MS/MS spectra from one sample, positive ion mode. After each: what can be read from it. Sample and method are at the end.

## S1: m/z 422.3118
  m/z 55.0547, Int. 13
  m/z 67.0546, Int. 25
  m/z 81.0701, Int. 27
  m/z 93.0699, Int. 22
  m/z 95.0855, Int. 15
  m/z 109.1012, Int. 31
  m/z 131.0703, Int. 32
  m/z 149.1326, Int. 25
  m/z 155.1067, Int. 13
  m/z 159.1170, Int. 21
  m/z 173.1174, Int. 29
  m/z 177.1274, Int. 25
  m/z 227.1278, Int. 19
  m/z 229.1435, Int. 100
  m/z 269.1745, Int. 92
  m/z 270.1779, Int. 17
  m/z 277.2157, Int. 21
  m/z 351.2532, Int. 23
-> Probably MG 18:1;O3, C21H40O7, as [M+NH4]+. It comes off at 170 s.

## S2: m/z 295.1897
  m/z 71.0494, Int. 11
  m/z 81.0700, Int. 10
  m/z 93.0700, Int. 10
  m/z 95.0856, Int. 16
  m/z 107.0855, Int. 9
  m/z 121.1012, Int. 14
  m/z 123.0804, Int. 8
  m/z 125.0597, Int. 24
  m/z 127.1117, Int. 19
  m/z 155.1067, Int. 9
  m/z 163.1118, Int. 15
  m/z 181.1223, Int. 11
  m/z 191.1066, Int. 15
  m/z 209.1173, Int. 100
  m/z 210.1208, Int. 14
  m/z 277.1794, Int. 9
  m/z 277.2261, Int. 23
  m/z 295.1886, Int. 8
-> C17H27O4+; most likely C17H26O4 as [M+H]+. No structure assigned. It comes off at 170 s.

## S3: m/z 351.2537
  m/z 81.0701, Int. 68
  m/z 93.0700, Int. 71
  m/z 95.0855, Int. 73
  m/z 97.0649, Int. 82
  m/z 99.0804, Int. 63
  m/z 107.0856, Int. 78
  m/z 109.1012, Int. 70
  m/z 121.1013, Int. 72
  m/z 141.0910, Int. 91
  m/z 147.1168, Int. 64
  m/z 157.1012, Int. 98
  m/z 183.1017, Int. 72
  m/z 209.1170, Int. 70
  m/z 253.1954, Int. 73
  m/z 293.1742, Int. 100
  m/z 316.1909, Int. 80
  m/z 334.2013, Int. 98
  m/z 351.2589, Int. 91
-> C21H35O4+; most likely C21H34O4 as [M+H]+. No structure assigned. It comes off at 170 s.
Ranked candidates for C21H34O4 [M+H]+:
  Tetrahydrocorticosterone, CC12CC(O)C3C(CCC4CC(O)CCC43C)C1CCC2C(=O)CO (0.15)
  none of these (0.85)

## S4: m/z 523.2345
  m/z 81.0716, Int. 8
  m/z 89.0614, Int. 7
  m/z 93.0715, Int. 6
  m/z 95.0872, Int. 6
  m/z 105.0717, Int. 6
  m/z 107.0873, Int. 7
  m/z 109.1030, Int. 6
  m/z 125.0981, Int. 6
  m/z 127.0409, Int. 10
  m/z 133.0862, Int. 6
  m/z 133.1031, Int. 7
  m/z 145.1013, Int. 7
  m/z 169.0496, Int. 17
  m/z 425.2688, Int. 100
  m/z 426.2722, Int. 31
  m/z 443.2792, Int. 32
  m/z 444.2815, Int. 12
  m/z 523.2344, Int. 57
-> Mass differences fit SO3 to 443.2792. By mass alone: 145.1013 C11H13+. It comes off at 171 s.

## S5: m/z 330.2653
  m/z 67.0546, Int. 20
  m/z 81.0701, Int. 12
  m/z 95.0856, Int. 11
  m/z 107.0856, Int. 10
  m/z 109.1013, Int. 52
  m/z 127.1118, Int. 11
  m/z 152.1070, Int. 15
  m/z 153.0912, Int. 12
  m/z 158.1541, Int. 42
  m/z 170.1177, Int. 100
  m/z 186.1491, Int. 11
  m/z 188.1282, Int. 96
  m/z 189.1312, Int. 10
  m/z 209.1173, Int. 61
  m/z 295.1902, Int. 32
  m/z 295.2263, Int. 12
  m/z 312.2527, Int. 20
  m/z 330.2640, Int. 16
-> C18H36NO4+; most likely C18H35NO4 as [M+H]+. No structure assigned. It comes off at 171 s.

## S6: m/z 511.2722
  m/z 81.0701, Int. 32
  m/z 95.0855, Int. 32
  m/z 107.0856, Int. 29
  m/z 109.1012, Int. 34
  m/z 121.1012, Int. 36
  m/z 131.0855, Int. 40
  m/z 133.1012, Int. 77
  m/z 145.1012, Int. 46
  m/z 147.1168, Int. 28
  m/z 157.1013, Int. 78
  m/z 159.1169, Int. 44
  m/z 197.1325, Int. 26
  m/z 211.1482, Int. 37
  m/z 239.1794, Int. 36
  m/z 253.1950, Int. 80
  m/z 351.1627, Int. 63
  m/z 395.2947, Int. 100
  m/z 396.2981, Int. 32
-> C27H43O7S+; most likely C27H42O7S as [M+H]+. No structure assigned. Likely class: Steroids and steroid derivatives. It comes off at 171 s.

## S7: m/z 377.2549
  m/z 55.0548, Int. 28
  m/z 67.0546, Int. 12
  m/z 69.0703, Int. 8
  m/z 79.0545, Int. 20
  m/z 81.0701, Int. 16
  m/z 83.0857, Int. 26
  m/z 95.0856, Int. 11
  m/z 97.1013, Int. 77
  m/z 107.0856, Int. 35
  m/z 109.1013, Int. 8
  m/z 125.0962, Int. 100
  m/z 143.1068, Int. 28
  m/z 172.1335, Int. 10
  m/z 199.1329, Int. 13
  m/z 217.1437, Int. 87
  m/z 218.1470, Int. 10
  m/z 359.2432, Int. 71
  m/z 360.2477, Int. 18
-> Best ion formula, uncertain: C19H37O7+. It comes off at 172 s.

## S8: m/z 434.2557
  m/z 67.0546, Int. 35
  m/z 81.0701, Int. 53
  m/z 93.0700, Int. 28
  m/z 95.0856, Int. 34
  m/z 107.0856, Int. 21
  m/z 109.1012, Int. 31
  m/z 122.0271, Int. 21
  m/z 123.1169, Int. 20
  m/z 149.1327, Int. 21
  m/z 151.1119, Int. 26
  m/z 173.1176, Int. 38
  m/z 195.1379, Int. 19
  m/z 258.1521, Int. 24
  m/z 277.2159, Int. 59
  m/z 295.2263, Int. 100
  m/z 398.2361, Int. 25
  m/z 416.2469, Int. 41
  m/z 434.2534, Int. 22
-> C21H40NO6S+; most likely C21H39NO6S as [M+H]+. No structure assigned. It comes off at 172 s.

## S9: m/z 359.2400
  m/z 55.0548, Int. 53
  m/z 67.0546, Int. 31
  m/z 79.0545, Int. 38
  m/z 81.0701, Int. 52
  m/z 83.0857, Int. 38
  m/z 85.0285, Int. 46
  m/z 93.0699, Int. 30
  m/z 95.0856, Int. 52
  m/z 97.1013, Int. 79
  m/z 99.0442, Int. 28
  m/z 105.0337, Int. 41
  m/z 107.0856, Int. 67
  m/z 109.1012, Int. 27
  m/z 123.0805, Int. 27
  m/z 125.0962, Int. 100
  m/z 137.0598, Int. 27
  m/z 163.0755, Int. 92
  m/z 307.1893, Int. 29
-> Best ion formula, uncertain: C19H35O6+. It comes off at 172 s.

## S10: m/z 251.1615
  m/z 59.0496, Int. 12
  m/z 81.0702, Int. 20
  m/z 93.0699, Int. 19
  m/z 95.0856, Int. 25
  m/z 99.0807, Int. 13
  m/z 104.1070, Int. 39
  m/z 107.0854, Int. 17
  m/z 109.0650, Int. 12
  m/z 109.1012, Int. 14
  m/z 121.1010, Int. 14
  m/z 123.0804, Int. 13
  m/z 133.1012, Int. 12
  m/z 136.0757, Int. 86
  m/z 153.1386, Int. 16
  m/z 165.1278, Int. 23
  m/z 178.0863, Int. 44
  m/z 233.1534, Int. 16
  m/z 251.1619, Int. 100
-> By mass alone: 104.1070 C5H14NO+, 95.0856 C7H11+, 81.0702 C6H9+. Commonly read as 104.1070 (choline), though other structures fit. It comes off at 173 s.

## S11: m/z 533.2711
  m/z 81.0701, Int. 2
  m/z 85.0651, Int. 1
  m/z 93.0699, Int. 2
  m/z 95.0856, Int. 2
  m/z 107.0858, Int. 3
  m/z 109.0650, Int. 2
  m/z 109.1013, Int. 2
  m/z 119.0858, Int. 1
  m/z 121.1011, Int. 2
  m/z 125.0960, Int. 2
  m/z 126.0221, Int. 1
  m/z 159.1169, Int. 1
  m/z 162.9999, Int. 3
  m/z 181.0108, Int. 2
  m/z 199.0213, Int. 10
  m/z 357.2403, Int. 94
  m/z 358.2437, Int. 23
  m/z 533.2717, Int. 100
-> C27H42NaO9+; most likely C27H42O9 as [M+Na]+. No structure assigned. Likely class: Steroids and steroid derivatives. It comes off at 174 s.
Ranked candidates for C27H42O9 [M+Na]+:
  17alpha-hydroxypregnanolone glucuronide, CC(=O)C1(O)CCC2C3CCC4CC(OC5OC(C(=O)O)C(O)C(O)C5O)CCC4(C)C3CCC21C (0.08)
  CC12CCC(O)CC1CCC1C2CCC2(C)C(C(=O)COC3OC(C(=O)O)C(O)C(O)C3O)CCC12 (0.06)
  none of these (0.86)

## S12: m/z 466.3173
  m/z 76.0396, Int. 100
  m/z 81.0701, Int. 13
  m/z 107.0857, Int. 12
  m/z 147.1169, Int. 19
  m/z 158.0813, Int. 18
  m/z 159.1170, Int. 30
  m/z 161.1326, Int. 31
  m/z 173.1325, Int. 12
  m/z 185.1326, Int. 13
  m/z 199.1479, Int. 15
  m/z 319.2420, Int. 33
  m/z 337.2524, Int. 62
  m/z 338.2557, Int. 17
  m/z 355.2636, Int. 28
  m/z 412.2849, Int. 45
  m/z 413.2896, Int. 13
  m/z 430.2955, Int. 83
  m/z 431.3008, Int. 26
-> [M+H]+ of C26H43NO6; best candidate, uncertain: glycohyocholic acid, CC(CCC(=O)NCC(=O)O)C1CCC2C3C(O)C(O)C4CC(O)CCC4(C)C3CCC12C. Likely class: Steroids and steroid derivatives. It comes off at 174 s.
Ranked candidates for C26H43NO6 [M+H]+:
  glycohyocholic acid, CC(CCC(=O)NCC(=O)O)C1CCC2C3C(O)C(O)C4CC(O)CCC4(C)C3CCC12C (0.68)
  none of these (0.32)

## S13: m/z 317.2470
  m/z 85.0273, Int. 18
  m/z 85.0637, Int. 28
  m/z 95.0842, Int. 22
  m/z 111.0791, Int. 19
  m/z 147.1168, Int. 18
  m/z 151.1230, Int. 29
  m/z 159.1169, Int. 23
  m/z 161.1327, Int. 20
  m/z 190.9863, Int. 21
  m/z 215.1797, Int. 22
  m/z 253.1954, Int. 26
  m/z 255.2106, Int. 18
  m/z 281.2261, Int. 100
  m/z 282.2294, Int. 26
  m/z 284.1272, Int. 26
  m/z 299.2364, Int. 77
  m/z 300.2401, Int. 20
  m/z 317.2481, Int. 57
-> [M+H]+ of C21H32O2; a weak lead is pregnenolone, CC(=O)C1CCC2C3CC=C4CC(O)CCC4(C)C3CCC12C or something close to it. Likely class: Steroids and steroid derivatives. It comes off at 174 s.
Ranked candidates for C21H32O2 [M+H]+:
  pregnenolone, CC(=O)C1CCC2C3CC=C4CC(O)CCC4(C)C3CCC12C (0.50)
  CC(=O)C1CCC2C3CC=C4CCCC(O)C4(C)C3CCC12C (0.05)
  none of these (0.45)

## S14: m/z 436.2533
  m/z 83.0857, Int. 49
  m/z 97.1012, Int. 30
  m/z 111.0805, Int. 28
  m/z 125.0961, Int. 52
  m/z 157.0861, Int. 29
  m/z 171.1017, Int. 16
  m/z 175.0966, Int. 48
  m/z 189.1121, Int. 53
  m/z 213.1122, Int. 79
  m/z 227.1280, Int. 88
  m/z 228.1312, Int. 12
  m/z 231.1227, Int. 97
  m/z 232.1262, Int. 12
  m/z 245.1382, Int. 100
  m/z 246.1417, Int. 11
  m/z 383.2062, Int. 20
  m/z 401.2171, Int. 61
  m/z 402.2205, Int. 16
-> Best ion formula, uncertain: C20H38NO9+. It comes off at 175 s.

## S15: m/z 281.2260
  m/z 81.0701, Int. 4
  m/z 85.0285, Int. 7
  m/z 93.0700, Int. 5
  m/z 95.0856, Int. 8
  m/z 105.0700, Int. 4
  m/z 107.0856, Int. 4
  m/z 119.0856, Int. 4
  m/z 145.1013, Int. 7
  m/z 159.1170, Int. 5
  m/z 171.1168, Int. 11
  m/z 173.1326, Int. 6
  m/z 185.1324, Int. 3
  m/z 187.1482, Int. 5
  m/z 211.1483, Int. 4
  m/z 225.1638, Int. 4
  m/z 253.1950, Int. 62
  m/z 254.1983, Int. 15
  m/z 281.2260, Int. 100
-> Best ion formula, uncertain: C21H29+. It comes off at 175 s.

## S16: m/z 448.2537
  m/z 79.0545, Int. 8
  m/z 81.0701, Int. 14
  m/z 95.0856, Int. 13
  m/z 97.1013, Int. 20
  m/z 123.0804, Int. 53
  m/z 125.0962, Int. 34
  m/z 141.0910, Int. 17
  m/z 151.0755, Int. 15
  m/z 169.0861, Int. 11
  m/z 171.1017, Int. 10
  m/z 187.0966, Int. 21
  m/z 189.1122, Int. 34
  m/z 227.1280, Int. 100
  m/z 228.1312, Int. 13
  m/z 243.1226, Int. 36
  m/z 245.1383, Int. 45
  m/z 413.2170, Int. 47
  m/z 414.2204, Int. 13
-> Best ion formula, uncertain: C21H38NO9+. It comes off at 175 s.

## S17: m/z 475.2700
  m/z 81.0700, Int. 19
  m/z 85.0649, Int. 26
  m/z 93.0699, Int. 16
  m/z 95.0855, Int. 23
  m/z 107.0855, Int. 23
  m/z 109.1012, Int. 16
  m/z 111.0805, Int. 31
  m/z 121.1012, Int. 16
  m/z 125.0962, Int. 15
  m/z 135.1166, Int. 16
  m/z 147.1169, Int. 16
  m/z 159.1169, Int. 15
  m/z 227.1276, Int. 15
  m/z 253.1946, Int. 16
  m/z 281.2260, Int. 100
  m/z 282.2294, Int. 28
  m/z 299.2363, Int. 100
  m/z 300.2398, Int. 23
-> Mass differences fit C6H8O6 to 299.2363. By mass alone: 107.0855 C8H11+, 95.0855 C7H11+, 81.0700 C6H9+. It comes off at 175 s.

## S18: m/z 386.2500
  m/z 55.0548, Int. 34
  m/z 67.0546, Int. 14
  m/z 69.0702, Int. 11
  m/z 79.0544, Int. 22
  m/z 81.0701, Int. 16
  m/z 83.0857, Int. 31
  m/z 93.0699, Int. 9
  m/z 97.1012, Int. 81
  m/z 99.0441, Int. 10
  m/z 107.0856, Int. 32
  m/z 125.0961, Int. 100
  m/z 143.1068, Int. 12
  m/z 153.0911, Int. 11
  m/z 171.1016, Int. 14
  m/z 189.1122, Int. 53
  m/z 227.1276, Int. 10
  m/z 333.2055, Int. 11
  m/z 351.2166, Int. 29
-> Best ion formula, uncertain: C18H37NNaO6+. This ion alone may not settle the call. It comes off at 176 s.

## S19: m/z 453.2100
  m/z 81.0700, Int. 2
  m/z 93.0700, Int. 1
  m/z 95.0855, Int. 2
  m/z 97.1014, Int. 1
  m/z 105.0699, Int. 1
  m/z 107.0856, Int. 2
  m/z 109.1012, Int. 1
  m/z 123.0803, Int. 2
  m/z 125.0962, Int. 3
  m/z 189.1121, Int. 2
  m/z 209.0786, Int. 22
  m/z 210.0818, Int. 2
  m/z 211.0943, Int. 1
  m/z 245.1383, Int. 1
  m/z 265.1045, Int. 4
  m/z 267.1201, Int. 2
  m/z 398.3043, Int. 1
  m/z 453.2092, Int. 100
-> C21H34NaO9+; most likely C21H34O9 as [M+Na]+. No structure assigned. It comes off at 176 s.

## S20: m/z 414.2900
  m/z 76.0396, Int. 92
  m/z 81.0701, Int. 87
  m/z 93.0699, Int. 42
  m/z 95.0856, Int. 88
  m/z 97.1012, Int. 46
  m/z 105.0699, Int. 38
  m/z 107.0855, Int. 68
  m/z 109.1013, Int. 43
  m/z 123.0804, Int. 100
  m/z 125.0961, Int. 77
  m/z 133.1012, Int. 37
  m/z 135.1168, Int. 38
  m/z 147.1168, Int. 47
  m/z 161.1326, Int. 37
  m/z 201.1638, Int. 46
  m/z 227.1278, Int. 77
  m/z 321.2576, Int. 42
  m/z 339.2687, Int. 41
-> By mass alone: 95.0856 C7H11+, 81.0701 C6H9+, 76.0396 C2H6NO2+. It comes off at 176 s.

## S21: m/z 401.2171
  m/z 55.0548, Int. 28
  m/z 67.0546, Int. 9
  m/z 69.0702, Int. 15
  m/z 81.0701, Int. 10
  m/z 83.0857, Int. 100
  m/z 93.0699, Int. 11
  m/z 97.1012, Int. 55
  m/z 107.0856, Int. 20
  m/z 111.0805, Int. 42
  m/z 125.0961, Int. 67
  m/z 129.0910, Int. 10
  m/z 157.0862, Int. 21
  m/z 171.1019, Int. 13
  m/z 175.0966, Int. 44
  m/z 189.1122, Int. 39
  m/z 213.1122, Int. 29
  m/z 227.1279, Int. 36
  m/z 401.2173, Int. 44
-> Best ion formula, uncertain: C20H33O8+. It comes off at 176 s.

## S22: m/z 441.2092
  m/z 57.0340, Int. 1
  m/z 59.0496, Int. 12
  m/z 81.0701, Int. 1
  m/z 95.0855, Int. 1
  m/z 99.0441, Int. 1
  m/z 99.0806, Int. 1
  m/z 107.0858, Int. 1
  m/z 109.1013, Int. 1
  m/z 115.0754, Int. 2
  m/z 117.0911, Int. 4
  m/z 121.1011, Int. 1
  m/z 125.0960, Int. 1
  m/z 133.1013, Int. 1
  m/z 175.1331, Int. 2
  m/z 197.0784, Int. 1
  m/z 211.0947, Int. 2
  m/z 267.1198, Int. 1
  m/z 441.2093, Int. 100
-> C20H34NaO9+; most likely C20H34O9 as [M+Na]+. No structure assigned. This scan alone may not settle the call. It comes off at 176 s.

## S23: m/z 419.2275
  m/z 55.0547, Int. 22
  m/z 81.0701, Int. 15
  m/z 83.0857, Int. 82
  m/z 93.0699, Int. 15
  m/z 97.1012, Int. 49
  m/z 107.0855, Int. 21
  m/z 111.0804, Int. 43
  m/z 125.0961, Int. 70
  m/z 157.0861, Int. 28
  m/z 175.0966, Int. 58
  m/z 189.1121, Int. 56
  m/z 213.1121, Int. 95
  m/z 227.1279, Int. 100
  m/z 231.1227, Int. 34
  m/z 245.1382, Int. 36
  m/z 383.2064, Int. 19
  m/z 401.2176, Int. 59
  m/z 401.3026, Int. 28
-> Best ion formula, uncertain: C20H35O9+. It comes off at 177 s.

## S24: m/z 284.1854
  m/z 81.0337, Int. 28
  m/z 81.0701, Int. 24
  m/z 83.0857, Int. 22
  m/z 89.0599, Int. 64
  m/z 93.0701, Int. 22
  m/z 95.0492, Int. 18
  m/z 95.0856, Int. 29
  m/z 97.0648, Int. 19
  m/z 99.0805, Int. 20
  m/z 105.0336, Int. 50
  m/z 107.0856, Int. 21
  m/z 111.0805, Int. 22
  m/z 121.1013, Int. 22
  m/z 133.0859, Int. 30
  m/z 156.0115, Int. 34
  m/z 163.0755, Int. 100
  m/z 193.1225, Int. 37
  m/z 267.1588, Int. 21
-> Best ion formula, uncertain: C15H26NO4+. It comes off at 177 s.

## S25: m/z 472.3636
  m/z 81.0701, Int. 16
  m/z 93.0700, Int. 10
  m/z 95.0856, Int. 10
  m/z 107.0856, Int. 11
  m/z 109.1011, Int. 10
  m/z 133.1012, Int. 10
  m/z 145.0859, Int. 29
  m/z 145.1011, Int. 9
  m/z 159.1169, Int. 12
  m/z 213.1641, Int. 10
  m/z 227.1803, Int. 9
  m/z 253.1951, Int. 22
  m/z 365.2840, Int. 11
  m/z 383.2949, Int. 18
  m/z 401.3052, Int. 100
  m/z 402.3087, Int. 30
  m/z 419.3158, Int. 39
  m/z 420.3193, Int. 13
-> C26H50NO6+; most likely C26H46O6 as [M+NH4]+. No structure assigned. Likely class: Steroids and steroid derivatives. It comes off at 177 s.
Ranked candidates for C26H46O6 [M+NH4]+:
  27-Norcholestanehexol, CC(CCC(O)C(O)CO)C1CCC2C3C(O)CC4CC(O)CCC4(C)C3CC(O)C12C (0.44)
  none of these (0.56)

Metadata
Source: Homo sapiens
Acquired on: Q Exactive
Sample: method: C18 reverse phase, positive ESI, Q Exactive; time: day 4; material: feces; extract: ethanol-water (9:1)
